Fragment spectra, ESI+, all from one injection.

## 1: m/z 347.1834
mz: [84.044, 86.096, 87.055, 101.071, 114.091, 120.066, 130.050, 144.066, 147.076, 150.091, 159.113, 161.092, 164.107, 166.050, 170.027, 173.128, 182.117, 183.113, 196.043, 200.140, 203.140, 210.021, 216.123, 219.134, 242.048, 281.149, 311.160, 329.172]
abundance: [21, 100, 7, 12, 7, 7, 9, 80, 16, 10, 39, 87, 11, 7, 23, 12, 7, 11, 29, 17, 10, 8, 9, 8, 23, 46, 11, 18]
assignment: ["C4H6NO+", "C5H12N+", "C3H7N2O+", "C4H9N2O+", "C6H12NO+", "C4H10NO3+", "C5H8NO3+", "C6H10NO3+", "C5H11N2O3+", "C9H12NO+", "C7H15N2O2+", "C6H13N2O3+", "C10H14NO+", "C8H8NO3+", null, "C8H17N2O2+", "C10H16NO2+", "C9H15N2O2+", null, null, "C9H19N2O3+", null, "C10H18NO4+", "C9H19N2O4+", null, "C14H21N2O4+ (CH6O3 lost)", "C15H23N2O5+ (2 H2O lost)", "C15H25N2O6+ (H2O lost)"]
Which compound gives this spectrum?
Tentative composition C15H27N2O7+. This ion alone may not settle the call. Confidence 0.57. Retention 0.5 min.

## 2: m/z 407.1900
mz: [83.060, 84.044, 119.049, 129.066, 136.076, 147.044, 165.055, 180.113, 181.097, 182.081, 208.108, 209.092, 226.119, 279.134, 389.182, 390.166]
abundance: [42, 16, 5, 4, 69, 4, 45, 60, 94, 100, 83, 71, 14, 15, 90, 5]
assignment: ["C4H7N2+", "C4H6NO+", "C8H7O+", "C5H9N2O2+", "C8H10NO+", "C9H7O2+", "C9H9O3+", "C9H14N3O+", "C9H13N2O2+", "C9H12NO3+", "C10H14N3O2+", "C10H13N2O3+", "C10H16N3O3+", "C14H19N2O4+", "C19H25N4O5+ (H2O lost)", "C19H24N3O6+ (NH3 lost)"]
What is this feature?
Tentatively Gln-Pro-Tyr, NC(=O)CCC(N)C(=O)N1CCCC1C(=O)NC(Cc1ccc(O)cc1)C(=O)O or a related isomer (C19H26N4O6, [M+H]+). Confidence 0.68. Retention 0.7 min.
Chance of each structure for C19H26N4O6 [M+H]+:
- Gln-Pro-Tyr, NC(=O)CCC(N)C(=O)N1CCCC1C(=O)NC(Cc1ccc(O)cc1)C(=O)O (0.68)
- none of these (0.32)

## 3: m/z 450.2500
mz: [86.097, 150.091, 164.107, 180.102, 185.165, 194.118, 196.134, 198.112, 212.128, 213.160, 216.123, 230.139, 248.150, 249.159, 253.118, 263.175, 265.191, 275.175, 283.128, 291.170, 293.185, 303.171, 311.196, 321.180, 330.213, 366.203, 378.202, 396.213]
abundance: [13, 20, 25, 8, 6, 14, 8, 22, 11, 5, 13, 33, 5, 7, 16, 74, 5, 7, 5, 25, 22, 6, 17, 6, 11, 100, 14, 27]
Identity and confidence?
Small ions: 164.107 C10H14NO+, 150.091 C9H12NO+, 86.097 C5H12N+. Retention 0.6 min.

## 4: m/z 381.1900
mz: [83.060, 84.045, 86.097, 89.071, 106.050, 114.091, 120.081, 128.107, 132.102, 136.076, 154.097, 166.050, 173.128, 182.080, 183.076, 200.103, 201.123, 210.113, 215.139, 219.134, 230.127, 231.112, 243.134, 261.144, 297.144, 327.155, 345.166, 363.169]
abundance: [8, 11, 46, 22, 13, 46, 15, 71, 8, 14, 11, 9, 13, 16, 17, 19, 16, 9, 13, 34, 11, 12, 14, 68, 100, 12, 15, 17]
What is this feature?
Small ions: 154.097 C7H12N3O+, 136.076 C8H10NO+, 120.081 C8H10N+, 114.091 C6H12NO+, 106.050 C3H8NO3+, 89.071 C3H9N2O+, 86.097 C5H12N+, 84.045 C4H6NO+, 83.060 C4H7N2+. Possible markers: 86.097 (leucine or isoleucine immonium). Retention 0.6 min.

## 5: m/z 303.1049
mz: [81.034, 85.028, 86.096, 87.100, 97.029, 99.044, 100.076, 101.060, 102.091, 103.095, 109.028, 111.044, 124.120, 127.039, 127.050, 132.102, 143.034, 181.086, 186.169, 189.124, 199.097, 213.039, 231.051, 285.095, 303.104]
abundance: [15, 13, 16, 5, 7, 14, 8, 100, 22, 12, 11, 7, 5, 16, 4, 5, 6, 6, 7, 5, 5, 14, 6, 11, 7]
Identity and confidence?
Losses from the precursor: H2O to 285.095. Small ions: 132.102 C6H14NO2+, 127.039 C6H7O3+, 111.044 C6H7O2+, 102.091 C5H12NO+, 101.060 C5H9O2+, 100.076 C5H10NO+, 99.044 C5H7O2+, 97.029 C5H5O2+, 86.096 C5H12N+, 85.028 C4H5O2+, 81.034 C5H5O+. Possible markers: 86.096 (leucine or isoleucine immonium). Retention 0.7 min.

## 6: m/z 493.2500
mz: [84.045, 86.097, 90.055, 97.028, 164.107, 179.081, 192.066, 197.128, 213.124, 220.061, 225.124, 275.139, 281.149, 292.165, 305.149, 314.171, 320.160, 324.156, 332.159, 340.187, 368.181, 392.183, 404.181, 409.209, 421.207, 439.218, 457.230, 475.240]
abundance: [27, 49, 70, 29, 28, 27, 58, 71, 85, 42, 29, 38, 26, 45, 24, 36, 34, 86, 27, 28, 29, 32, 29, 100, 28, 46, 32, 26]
assignment: ["C4H6NO+", "C5H12N+", "C3H8NO2+", "C5H5O2+", "C10H14NO+", "C9H11N2O2+", "C10H10NO3+", "C10H17N2O2+", "C10H17N2O3+", "C11H10NO4+", "C11H17N2O3+", null, "C14H21N2O4+", null, null, "C14H24N3O5+", "C18H24O5+•", "C17H24O6+•", "C17H22N3O4+", "C16H26N3O5+", "C17H26N3O6+", "C19H26N3O6+", "C20H26N3O6+ (H11NO4 lost)", null, null, "C20H31N4O7+ (3 H2O lost)", "C20H33N4O8+ (2 H2O lost)", "C20H35N4O9+ (H2O lost)"]
What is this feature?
Tentative composition C20H37N4O10+. Confidence 0.51. Retention 0.6 min.

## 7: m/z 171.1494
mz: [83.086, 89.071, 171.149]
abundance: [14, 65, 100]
assignment: ["C6H11+ (C3H8N2O lost)", "C3H9N2O+ (C6H10 lost)", "C9H19N2O+ precursor"]
Annotation?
Ion C9H19N2O+, likely [M+H]+ of C9H18N2O; structure open. Confidence 0.93. Retention 0.3 min.
Chance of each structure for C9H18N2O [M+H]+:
- 2-amino-N-cyclohexylpropanamide, CC(N)C(=O)NC1CCCCC1 (0.04)
- 2-(methylamino)-N-(1-methylcyclopentyl)acetamide, CNCC(=O)NC1(C)CCCC1 (0.04)
- 1-Cyclohexyl-3-ethylurea, CCNC(=O)NC1CCCCC1 (0.04)
- none of these (0.88)

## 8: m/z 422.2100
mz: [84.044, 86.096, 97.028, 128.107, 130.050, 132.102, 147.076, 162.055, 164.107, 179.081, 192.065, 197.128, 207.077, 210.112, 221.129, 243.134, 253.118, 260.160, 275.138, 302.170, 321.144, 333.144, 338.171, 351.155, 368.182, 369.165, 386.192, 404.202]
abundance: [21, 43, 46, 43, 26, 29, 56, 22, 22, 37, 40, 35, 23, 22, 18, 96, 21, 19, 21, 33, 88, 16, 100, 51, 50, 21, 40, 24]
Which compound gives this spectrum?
Small ions: 164.107 C10H14NO+, 147.076 C5H11N2O3+, 132.102 C6H14NO2+, 130.050 C5H8NO3+, 97.028 C5H5O2+, 86.096 C5H12N+, 84.044 C4H6NO+. Possible markers: 86.096 (leucine or isoleucine immonium), 84.044 (glutamate or glutamine fragment). Retention 0.6 min.

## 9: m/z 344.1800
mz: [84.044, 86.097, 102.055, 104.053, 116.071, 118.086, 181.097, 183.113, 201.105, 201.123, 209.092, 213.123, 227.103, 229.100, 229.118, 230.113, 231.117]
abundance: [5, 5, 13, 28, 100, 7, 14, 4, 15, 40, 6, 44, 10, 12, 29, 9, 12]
assignment: ["C4H6NO+", "C5H12N+", "C4H8NO2+", null, "C5H10NO2+", "C5H12NO2+", "C9H13N2O2+", "C9H15N2O2+", null, "C9H17N2O3+", "C10H13N2O3+", "C10H17N2O3+", "C10H15N2O4+", null, "C10H17N2O4+", "C9H16N3O4+", null]
Best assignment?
Tentatively Val-Glu-Pro, CC(C)C(N)C(=O)NC(CCC(=O)O)C(=O)N1CCCC1C(=O)O or a related isomer (C15H25N3O6, [M+H]+). Confidence 0.58. Retention 0.6 min.
Chance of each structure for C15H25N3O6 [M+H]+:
- Val-Glu-Pro, CC(C)C(N)C(=O)NC(CCC(=O)O)C(=O)N1CCCC1C(=O)O (0.58)
- Glu-Val-Pro, CC(C)C(NC(=O)C(N)CCC(=O)O)C(=O)N1CCCC1C(=O)O (0.07)
- none of these (0.35)

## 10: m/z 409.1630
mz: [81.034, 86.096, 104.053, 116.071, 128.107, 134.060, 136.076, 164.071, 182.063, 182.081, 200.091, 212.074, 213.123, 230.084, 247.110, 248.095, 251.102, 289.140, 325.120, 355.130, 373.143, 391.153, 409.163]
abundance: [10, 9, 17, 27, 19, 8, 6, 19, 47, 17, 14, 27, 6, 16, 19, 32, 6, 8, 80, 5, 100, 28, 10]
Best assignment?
Losses from the precursor: H2O to 391.153, 2 H2O to 373.143, C6H10O5 to 247.110. Small ions: 136.076 C8H10NO+, 116.071 C5H10NO2+, 86.096 C5H12N+, 81.034 C5H5O+. Ranked ion formulas (unconfirmed): C16H29N2O8S+ (score 0.47, explains 97%). Retention 0.6 min.

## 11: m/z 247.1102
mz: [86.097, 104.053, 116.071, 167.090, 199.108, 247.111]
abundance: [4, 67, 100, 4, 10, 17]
assignment: ["C5H12N+", "C4H10NS+", "C5H10NO2+", null, "C9H15N2O3+ (CH4S lost)", "C10H19N2O3S+ precursor"]
Identity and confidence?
[M+H]+ of C10H18N2O3S; probably Methionylproline, CSCCC(N)C(=O)N1CCCC1C(=O)O or a near isomer. Class: Carboxylic acids and derivatives. Confidence 0.74. Retention 0.6 min.
Chance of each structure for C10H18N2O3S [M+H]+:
- Methionylproline, CSCCC(N)C(=O)N1CCCC1C(=O)O (0.74)
- none of these (0.26)

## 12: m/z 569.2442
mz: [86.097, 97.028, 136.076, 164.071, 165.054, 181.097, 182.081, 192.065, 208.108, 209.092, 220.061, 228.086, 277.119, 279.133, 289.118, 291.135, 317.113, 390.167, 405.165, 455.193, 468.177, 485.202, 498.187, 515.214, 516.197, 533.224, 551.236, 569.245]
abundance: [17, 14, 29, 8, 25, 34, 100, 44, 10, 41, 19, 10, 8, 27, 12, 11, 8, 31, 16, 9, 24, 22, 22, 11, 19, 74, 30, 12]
assignment: ["C5H12N+", "C5H5O2+", "C8H10NO+", "C9H10NO2+", "C9H9O3+", "C9H13N2O2+", "C9H12NO3+", "C10H10NO3+", "C10H14N3O2+", "C10H13N2O3+", "C11H10NO4+", "C10H14NO5+", "C14H17N2O4+", "C14H19N2O4+", "C15H17N2O4+", "C15H19N2O4+", "C16H17N2O5+", "C19H24N3O6+", "C20H25N2O7+", null, "C24H26N3O7+", null, "C25H28N3O8+ (H9NO3 lost)", "C25H31N4O8+ (3 H2O lost)", "C25H30N3O9+ (2 H2O + NH3 lost)", "C25H33N4O9+ (2 H2O lost)", "C25H35N4O10+ (H2O lost)", "C25H37N4O11+ precursor"]
What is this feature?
Ion C25H37N4O11+, likely [M+H]+ of C25H36N4O11; structure open. Confidence 0.83. Retention 0.7 min.
Chance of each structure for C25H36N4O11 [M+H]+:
- NC(=O)CCC(NCC(=O)C(O)C(O)C(O)CO)C(=O)N1CCCC1C(=O)NC(Cc1ccc(O)cc1)C(=O)O (in silico) (0.11)
- none of these (0.89)

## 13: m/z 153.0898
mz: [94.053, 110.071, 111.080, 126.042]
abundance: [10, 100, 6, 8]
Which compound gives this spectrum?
Ion C9H13O2+, likely [M+H]+ of C9H12O2; structure open. Retention 0.3 min.

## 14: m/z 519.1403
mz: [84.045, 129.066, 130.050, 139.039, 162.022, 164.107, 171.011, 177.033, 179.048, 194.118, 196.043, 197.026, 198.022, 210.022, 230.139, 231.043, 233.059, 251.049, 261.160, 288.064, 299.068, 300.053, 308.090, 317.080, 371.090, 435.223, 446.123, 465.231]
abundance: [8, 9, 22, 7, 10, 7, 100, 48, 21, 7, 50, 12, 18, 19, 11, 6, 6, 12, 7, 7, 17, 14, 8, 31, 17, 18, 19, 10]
assignment: ["C4H6NO+", "C5H9N2O2+", "C5H8NO3+", "C7H7O3+", "C5H8NO3S+", "C10H14NO+", "C7H7O3S+", null, null, "C11H16NO2+", "C9H10NO2S+", "C9H9O3S+", "C8H8NO3S+", "C9H8NO3S+", "C11H20NO4+", null, null, null, "C15H21N2O2+", null, "C12H15N2O5S+", "C12H14NO6S+", "C10H18N3O6S+", "C12H17N2O6S+", "C15H19N2O7S+", null, "C17H24N3O9S+ (C2H3NO2 lost)", null]
Which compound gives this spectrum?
Ion C19H27N4O11S+, likely [M+H]+ of C19H26N4O11S; structure open. Confidence 0.80. Retention 0.5 min.

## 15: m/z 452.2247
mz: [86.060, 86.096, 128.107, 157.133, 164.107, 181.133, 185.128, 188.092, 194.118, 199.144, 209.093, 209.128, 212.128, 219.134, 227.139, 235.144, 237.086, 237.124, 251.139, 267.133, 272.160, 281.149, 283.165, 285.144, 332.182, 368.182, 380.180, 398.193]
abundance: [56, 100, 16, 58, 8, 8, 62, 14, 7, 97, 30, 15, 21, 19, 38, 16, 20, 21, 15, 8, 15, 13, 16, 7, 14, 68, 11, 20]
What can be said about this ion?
Losses from the precursor: 3 H2O to 398.193, C6H12O6 to 272.160. Small ions: 164.107 C10H14NO+, 128.107 C7H14NO+, 86.096 C5H12N+, 86.060 C4H8NO+. Possible markers: 86.096 (leucine or isoleucine immonium). Retention 0.7 min.

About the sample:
Source: Zea mays, Bacillus subtilis
MS platform: Q-Exactive
Preparation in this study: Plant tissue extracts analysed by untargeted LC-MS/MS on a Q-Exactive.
Material: seed
Time: time point T1
Dataset: Corn Time Laps II
Tags: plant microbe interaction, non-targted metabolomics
